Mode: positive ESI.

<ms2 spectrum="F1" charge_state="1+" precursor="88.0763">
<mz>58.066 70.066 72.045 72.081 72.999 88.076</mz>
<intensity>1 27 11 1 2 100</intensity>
<ion>"" "C4H8N+ (H2O lost)" "C3H6NO+ (CH4 lost)" "" "" "C4H10NO+ (precursor)"</ion>
</ms2>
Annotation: Ion C4H10NO+, likely [M+H]+ of C4H9NO; structure open. RT 10.5 min.

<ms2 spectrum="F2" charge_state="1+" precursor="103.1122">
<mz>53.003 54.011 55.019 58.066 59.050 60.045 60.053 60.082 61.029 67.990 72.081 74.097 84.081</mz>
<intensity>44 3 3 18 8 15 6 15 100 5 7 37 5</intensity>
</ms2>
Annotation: Small ions: 74.097 C4H12N+, 72.081 C4H10N+. No formula scored well. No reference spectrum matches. RT 10.6 min.

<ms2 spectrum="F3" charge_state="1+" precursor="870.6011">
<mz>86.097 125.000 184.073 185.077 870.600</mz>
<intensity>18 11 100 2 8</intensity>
<ion>"C5H12N+" "C2H6O4P+" "C5H15NO4P+" "" "C51H85NO8P+ (precursor)"</ion>
</ms2>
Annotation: Tentative composition C51H85NO8P+. Class: Glycerophospholipids. RT 10.6 min.

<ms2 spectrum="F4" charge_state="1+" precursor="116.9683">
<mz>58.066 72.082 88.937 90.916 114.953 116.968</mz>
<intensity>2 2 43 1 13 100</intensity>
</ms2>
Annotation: Likely inorganic or metal-containing ion. RT 10.5 min.

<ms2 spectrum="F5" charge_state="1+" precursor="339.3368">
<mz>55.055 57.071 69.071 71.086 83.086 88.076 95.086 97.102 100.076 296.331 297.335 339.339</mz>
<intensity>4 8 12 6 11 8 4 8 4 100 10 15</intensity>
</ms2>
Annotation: Composition C21H43N2O+; not identified further. RT 10.6 min.

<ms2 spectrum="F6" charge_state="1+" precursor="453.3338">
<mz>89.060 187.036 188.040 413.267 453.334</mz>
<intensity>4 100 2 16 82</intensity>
<ion>"" "C9H8NaO3+" "" "" "C28H46NaO3+ (precursor)"</ion>
</ms2>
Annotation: Ion C28H46NaO3+, likely [M+Na]+ of C28H46O3; structure open. Another ion of the same compound would help confirm this. RT 10.6 min.

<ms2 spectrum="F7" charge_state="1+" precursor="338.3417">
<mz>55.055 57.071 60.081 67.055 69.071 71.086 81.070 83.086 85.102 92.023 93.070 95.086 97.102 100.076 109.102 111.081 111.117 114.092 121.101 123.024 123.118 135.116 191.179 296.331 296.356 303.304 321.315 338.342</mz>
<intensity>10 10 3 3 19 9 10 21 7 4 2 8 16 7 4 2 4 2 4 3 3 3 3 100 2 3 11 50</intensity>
<ion>"C4H7+" "C4H9+" "" "" "C5H9+" "C5H11+" "C6H9+" "C6H11+" "C6H13+" "" "" "C7H11+" "C7H13+" "C5H10NO+" "C8H13+" "" "" "" "" "" "" "" "" "C20H42N+ (C2H2O lost)" "" "" "" "C22H44NO+ (precursor)"</ion>
</ms2>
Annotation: Ion C22H44NO+, likely [M+H]+ of C22H43NO; structure open. RT 10.5 min.

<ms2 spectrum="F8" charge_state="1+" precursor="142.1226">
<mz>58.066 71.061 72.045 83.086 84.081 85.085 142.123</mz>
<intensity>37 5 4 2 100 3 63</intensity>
<ion>"C3H8N+ (C5H8O lost)" "" "" "" "C5H10N+ (C3H6O lost)" "" "C8H16NO+ (precursor)"</ion>
</ms2>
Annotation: Ion C8H16NO+, likely [M+H]+ of C8H15NO; structure open. RT 10.5 min.

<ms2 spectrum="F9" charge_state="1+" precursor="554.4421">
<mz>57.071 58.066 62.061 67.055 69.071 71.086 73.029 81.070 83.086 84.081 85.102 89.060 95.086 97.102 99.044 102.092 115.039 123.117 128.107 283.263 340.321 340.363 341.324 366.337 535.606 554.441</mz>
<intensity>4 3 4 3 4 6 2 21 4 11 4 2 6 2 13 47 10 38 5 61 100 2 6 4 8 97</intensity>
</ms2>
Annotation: Composition C32H60NO6+; not identified further. RT 10.6 min.

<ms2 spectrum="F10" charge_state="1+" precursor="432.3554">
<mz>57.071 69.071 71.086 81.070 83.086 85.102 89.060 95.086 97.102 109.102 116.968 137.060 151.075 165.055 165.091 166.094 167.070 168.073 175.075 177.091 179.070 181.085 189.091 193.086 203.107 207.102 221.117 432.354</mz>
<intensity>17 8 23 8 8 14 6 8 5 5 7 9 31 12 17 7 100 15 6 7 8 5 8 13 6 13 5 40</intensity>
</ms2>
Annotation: Small ions: 95.086 C7H11+, 89.060 C4H9O2+, 85.102 C6H13+, 83.086 C6H11+, 81.070 C6H9+, 71.086 C5H11+. No formula scored well. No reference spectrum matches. RT 10.6 min.

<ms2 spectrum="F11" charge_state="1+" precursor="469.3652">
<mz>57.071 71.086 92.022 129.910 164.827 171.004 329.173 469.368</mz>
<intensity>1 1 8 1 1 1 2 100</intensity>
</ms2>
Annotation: Tentative composition C29H50NaO3+. A better scan would help confirm this. RT 10.5 min.

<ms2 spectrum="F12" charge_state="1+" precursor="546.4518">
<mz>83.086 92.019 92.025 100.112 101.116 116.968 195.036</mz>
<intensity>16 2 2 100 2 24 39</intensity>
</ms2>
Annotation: Small ions: 100.112 C6H14N+, 83.086 C6H11+. No formula scored well. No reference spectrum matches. RT 10.4 min.

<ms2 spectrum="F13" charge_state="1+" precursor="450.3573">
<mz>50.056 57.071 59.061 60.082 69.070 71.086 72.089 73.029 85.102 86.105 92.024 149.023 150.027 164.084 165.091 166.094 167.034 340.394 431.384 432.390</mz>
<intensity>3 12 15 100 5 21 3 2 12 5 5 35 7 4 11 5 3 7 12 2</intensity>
<ion>"" "C4H9+" "" "" "C5H9+" "C5H11+" "" "" "C6H13+" "" "" "C8H5O3+" "" "" "C10H13O2+" "" "" "" "" ""</ion>
</ms2>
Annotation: Tentative composition C27H48NO4+. Another ion of the same compound would help confirm this. RT 10.5 min.

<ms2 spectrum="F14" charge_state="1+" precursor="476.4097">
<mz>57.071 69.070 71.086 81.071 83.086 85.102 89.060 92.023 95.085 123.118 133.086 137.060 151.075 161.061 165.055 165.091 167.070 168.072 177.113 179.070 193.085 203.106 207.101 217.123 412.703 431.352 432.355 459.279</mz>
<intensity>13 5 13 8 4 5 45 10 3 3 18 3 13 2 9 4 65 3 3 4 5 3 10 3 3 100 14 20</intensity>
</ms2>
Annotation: Small ions: 133.086 C6H13O3+, 89.060 C4H9O2+, 81.071 C6H9+, 71.086 C5H11+. No formula scored well. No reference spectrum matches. RT 10.6 min.

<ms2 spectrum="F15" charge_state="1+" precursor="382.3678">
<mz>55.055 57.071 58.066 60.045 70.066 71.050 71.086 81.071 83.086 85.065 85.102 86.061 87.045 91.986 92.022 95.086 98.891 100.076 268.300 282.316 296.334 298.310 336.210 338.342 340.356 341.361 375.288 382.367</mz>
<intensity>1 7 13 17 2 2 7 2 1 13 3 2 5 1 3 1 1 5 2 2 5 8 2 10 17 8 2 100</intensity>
<ion>"C4H7+" "C4H9+" "C3H8N+" "C2H6NO+" "C4H8N+" "C4H7O+" "C5H11+" "C6H9+" "C6H11+" "C5H9O+" "C6H13+" "C4H8NO+" "C4H7O2+" "" "" "C7H11+" "" "C5H10NO+" "C18H38N+" "C19H40N+" "" "" "" "C22H44NO+ (C2H4O lost)" "" "" "" "C24H48NO2+ (precursor)"</ion>
</ms2>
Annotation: Tentative composition C24H48NO2+. RT 10.4 min.

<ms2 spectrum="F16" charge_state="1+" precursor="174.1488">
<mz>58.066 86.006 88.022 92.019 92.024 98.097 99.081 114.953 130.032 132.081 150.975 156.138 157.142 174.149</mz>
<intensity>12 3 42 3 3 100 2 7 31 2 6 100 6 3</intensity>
<ion>"C3H8N+" "" "" "" "" "C6H12N+ (C3H8O2 lost)" "" "" "" "" "" "C9H18NO+ (H2O lost)" "" "C9H20NO2+ (precursor)"</ion>
</ms2>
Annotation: Composition C9H20NO2+; not identified further. RT 10.5 min.
Candidates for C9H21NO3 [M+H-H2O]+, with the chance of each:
  Triisopropanolamine, CC(O)CN(CC(C)O)CC(C)O (0.30)
  something else (0.70)

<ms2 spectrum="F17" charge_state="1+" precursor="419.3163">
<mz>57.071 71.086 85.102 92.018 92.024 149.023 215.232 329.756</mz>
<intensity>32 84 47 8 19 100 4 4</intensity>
<ion>"C4H9+" "C5H11+" "C6H13+" "" "" "C8H5O3+" "" ""</ion>
</ms2>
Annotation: Ion C26H43O4+, likely [M+H]+ of C26H42O4; structure open. Class: Benzene and substituted derivatives. RT 10.5 min.
Candidates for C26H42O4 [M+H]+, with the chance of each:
  Diisononyl phthalate, CC(C)CCCCCCOC(=O)c1ccccc1C(=O)OCCCCCCC(C)C (0.30)
  Bis(3,5,5-trimethylhexyl) phthalate, CC(CCOC(=O)c1ccccc1C(=O)OCCC(C)CC(C)(C)C)CC(C)(C)C (0.05)
  bis(2,4-dimethylheptyl) benzene-1,2-dicarboxylate, CCCC(C)CC(C)COC(=O)c1ccccc1C(=O)OCC(C)CC(C)CCC (0.03)
  something else (0.62)

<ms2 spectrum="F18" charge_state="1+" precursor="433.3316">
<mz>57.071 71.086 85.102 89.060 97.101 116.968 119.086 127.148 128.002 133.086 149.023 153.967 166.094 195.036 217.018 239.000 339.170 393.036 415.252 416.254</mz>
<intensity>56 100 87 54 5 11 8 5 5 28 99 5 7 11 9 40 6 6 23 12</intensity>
<ion>"C4H9+" "C5H11+" "C6H13+" "" "C7H13+" "" "C9H11+" "C9H19+" "" "" "C8H5O3+" "" "" "" "" "" "" "" "" ""</ion>
</ms2>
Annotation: Ion C27H45O4+, likely [M+H]+ of C27H44O4; structure open. Class: Benzene and substituted derivatives. RT 10.5 min.
Candidates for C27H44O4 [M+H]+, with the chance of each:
  CC(C)CCCCCCCOC(=O)c1ccccc1C(=O)OCCCCCCC(C)C (0.14)
  2-O-decyl 1-O-nonyl benzene-1,2-dicarboxylate, CCCCCCCCCCOC(=O)c1ccccc1C(=O)OCCCCCCCCC (0.09)
  something else (0.77)

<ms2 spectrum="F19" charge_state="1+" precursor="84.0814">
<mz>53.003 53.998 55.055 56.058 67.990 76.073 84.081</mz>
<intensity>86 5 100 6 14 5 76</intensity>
<ion>"" "" "C4H7+ (CH3N lost)" "" "" "" "C5H10N+ (precursor)"</ion>
</ms2>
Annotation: Tentative composition C5H10N+. RT 10.6 min.

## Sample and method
Species: Homo sapiens
Mass spectrometer: Q-Exactive MS
Study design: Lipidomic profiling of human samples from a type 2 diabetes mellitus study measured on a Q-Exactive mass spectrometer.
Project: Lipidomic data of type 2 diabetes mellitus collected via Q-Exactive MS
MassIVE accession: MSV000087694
